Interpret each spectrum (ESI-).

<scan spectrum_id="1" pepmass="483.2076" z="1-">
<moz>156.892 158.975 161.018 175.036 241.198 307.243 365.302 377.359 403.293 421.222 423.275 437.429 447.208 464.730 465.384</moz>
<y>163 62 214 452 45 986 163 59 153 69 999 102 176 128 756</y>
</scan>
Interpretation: Composition C20H35O13-; not identified further. This scan alone may not settle the call. Some main peaks are unassigned, so the spectrum may be mixed. Retention time: 2177 s. Energy setting: 35.

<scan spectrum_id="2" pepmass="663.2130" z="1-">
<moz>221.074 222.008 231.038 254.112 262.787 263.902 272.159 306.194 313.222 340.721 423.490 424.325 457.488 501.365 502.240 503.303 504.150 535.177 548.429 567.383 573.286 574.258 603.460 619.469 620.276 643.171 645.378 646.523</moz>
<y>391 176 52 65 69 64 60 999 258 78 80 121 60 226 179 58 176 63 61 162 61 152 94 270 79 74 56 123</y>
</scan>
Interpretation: Ion formula probably C28H39O18-. This scan alone may not settle the call. Some main peaks are unassigned, so the spectrum may be mixed. Retention time: 2177 s. Energy setting: 35.

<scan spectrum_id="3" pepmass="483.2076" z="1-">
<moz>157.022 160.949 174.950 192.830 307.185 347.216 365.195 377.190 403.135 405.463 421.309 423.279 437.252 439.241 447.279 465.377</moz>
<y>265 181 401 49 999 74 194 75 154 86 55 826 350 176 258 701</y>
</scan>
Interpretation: Composition C20H35O13-; not identified further. This scan alone may not settle the call. Some main peaks are unassigned, so the spectrum may be mixed. Retention time: 2179 s. Energy setting: 35.

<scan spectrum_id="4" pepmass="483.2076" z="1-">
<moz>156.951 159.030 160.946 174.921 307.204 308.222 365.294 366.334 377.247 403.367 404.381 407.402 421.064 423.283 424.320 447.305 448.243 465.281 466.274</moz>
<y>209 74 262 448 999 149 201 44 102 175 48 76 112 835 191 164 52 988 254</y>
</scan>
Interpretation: Composition C20H35O13-; not identified further. This scan alone may not settle the call. Some main peaks are unassigned, so the spectrum may be mixed. Retention time: 2179 s. Energy setting: 35.

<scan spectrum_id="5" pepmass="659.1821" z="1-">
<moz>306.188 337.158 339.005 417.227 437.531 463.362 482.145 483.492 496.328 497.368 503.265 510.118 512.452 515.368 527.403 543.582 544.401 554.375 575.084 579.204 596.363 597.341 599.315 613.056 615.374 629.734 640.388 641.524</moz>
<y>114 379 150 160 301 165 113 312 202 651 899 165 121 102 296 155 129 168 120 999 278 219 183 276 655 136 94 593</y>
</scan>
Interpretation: Ion formula probably C28H35O18-. Another ion of the same compound would help confirm this. Some main peaks are unassigned, so the spectrum may be mixed. Retention time: 2182 s. Energy setting: 35.

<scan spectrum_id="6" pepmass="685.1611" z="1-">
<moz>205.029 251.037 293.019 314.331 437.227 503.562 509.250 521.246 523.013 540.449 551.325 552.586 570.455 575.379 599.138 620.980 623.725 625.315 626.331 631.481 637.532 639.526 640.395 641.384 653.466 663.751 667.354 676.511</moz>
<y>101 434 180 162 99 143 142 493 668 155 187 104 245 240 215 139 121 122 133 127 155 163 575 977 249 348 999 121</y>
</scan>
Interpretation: Ion formula probably C29H33O19-. This scan alone may not settle the call. Some main peaks are unassigned, so the spectrum may be mixed. Retention time: 2186 s. Energy setting: 35.

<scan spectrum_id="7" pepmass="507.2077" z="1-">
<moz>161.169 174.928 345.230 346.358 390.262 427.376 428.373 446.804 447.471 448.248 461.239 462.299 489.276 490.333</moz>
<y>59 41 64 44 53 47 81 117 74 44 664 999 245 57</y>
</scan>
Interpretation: Composition C22H35O13-; not identified further. This scan alone may not settle the call. Some main peaks are unassigned, so the spectrum may be mixed. Retention time: 2187 s. Energy setting: 35.

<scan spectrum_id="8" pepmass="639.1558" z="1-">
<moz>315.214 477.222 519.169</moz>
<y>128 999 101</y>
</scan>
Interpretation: Ion formula probably C28H31O17-. Another ion of the same compound would help confirm this. Some main peaks are unassigned, so the spectrum may be mixed. Retention time: 2189 s. Energy setting: 35.

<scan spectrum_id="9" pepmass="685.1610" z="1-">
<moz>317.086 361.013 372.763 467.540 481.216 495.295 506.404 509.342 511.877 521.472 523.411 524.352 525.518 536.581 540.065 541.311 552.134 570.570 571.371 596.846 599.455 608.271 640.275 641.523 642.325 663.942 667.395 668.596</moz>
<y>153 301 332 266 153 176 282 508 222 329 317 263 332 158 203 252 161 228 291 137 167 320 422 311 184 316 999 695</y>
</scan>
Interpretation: Ion formula probably C29H33O19-. Some main peaks are unassigned, so the spectrum may be mixed. Retention time: 2191 s. Energy setting: 35.

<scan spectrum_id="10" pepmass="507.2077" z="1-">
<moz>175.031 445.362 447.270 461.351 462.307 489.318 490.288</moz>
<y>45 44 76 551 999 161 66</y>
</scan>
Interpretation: Composition C22H35O13-; not identified further. This scan alone may not settle the call. Some main peaks are unassigned, so the spectrum may be mixed. Retention time: 2192 s. Energy setting: 35.

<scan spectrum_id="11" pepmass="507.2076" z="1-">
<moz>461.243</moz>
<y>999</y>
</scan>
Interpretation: Composition C22H35O13-; not identified further. This scan alone may not settle the call. Some main peaks are unassigned, so the spectrum may be mixed. Retention time: 2193 s. Energy setting: 35.

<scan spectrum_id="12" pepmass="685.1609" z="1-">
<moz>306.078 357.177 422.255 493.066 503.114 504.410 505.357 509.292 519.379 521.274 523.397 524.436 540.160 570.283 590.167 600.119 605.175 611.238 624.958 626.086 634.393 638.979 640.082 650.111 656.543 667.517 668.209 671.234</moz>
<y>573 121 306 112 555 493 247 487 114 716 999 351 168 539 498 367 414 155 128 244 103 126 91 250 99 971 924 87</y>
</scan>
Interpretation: Ion formula probably C29H33O19-. This scan alone may not settle the call. Some main peaks are unassigned, so the spectrum may be mixed. Retention time: 2194 s. Energy setting: 35.

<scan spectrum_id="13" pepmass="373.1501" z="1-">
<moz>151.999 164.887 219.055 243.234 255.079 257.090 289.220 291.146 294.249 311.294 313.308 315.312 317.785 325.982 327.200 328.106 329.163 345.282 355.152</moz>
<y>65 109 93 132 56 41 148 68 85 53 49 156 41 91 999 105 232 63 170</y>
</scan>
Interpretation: Ion formula probably C17H25O9-. This scan alone may not settle the call. Some main peaks are unassigned, so the spectrum may be mixed. Retention time: 2196 s. Energy setting: 35.

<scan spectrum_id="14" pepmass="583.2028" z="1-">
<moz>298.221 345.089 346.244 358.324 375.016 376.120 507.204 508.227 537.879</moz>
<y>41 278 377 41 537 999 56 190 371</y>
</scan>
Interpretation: Not annotated. Retention time: 2197 s. Energy setting: 35.

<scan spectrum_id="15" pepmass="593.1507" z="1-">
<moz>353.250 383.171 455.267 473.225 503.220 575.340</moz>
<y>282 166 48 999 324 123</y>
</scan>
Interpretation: Ion formula probably C27H29O15-. Some main peaks are unassigned, so the spectrum may be mixed. Retention time: 2197 s. Energy setting: 35.

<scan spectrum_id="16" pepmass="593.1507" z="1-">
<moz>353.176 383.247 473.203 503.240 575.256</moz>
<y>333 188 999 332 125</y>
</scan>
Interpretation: Ion formula probably C27H29O15-. This scan alone may not settle the call. Some main peaks are unassigned, so the spectrum may be mixed. Retention time: 2200 s. Energy setting: 35.

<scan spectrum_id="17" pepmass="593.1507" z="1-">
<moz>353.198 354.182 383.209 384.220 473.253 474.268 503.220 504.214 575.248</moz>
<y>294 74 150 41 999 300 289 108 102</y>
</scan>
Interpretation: Ion formula probably C27H29O15-. This scan alone may not settle the call. Some main peaks are unassigned, so the spectrum may be mixed. Retention time: 2200 s. Energy setting: 35.

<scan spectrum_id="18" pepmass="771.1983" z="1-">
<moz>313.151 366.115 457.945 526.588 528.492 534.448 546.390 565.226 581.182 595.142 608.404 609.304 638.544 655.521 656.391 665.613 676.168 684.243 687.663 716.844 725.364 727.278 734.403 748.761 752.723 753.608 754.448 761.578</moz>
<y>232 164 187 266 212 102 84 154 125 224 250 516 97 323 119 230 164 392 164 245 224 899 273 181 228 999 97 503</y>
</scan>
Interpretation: Ion formula probably C33H39O21-. Some main peaks are unassigned, so the spectrum may be mixed. Retention time: 2203 s. Energy setting: 35.

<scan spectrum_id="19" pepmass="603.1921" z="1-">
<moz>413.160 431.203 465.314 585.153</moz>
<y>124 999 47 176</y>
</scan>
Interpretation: Formula candidates: C20H36N4O15P- (score 0.73, explains 66%). If right, neutral C20H37N4O15P, [M-H]-. Assuming C20H36N4O15P-: assigned ions: 431.203 C19H31N2O9-, 413.160 C17H26N4O6P-. Retention time: 2205 s. Energy setting: 35.

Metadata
Listed for the study as a whole: Petroselinum crispum, blank sample
Acquired on: LTQ-FT (Thermo Fisher Scientific)
Run details: treatment: cultivation shelf grown; tissue: root; cultivar: Paramount
Dataset: LC-MS analysis of parsley
Repository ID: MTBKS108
